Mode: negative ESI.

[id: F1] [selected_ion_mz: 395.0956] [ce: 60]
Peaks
#1 147.0454/100 <C9H7O2->
#2 59.0139/79 <C2H3O2->
#3 327.1080/68 <C15H19O8- (CHNaO2 lost)>
#4 71.0140/40 <C3H3O2->
#5 89.0247/32 <C3H5O3->
#6 101.0246/14 <C4H5O3->
#7 165.0563/11 <C9H9O3->
#8 113.0243/10 <C5H5O3->
#9 85.0296/10 <C4H5O2->
#10 119.0509/8 <C8H7O->
#11 119.0350/7 <C4H7O4->
#12 170.1772/6
#13 176.2097/6
Ion C16H20NaO10-, likely [M-H+HCOONa]- of C15H20O8; structure open. This ion alone may not settle the call. Retention time: 4.8 min.

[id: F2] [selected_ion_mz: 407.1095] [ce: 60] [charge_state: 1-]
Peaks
#1 287.1043/100 <C15H15N2O4->
#2 313.0838/88 <C16H13N2O5- (C2H6O4 lost)>
#3 259.0732/58 <C13H11N2O4->
#4 331.0938/33 <C16H15N2O6- (C2H4O3 lost)>
#5 257.0567/30 <C13H9N2O4->
#6 82.0298/25 <C4H4NO->
#7 229.0625/23 <C12H9N2O3->
#8 243.0411/22 <C12H7N2O4->
#9 244.0484/22 <C12H8N2O4-•>
#10 217.0621/20 <C11H9N2O3->
#11 271.0722/20 <C14H11N2O4->
#12 65.9986/19 <C3NO->
#13 291.0999/19
#14 231.0779/18 <C12H11N2O3->
#15 173.0359/15 <C9H5N2O2->
#16 345.1091/11 <C17H17N2O6- (CH2O3 lost)>
#17 244.0970/11
#18 245.0934/11 <C13H13N2O3->
Ion C18H19N2O9-, likely [M-H]- of C18H20N2O9; structure open. Retention time: 4.8 min.

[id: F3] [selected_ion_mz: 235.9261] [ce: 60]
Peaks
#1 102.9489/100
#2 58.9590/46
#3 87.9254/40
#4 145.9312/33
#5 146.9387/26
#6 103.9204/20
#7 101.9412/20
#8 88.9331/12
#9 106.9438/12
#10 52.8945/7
Reads as inorganic or metal-containing ion. Retention time: 4.9 min.

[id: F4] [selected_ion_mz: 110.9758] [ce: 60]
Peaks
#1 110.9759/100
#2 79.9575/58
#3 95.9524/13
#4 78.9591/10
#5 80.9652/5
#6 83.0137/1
Likely magnesium adduct ion: MgC3H3OS-. Retention time: 4.9 min.

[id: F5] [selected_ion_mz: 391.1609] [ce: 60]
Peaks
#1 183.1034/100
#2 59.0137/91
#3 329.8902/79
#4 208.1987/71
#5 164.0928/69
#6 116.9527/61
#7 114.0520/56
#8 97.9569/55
Tentative composition C17H27O10-. Some main peaks are unassigned, so the spectrum may be mixed. Retention time: 4.9 min.

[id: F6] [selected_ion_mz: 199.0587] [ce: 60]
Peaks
#1 131.0715/100 <C6H11O3- (CHNaO2 lost)>
#2 85.0660/57 <C5H9O->
#3 114.9518/29
#4 142.9467/9
#5 78.9591/8
#6 98.9570/7
#7 96.9412/5
#8 170.9415/3
[M-H+HCOONa]- of C6H12O3; best candidate, uncertain: 2-Hydroxy-4-methylpentanoic acid, CC(C)CC(O)C(=O)O. This ion alone may not settle the call. Retention time: 4.9 min.

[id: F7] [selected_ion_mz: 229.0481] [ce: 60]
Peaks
#1 78.9592/100 <O3P->
#2 96.9697/60 <H2O4P->
#3 85.0661/2
Tentative composition C6H14O7P-. Retention time: 4.9 min.

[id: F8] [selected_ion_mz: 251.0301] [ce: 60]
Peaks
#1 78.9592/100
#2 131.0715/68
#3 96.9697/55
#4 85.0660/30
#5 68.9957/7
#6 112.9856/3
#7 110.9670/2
Formula: undetermined. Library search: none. Retention time: 4.9 min.

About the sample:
Mass spectrometer: Thermo Q Exactive Orbitrap
Preparation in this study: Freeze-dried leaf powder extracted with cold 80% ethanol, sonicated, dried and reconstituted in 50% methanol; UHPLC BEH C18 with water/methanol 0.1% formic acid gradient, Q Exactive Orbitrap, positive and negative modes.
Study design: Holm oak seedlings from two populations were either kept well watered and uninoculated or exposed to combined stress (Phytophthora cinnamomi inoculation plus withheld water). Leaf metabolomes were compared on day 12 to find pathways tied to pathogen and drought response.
Run type: pooled QC
Method: negative mode
Sample: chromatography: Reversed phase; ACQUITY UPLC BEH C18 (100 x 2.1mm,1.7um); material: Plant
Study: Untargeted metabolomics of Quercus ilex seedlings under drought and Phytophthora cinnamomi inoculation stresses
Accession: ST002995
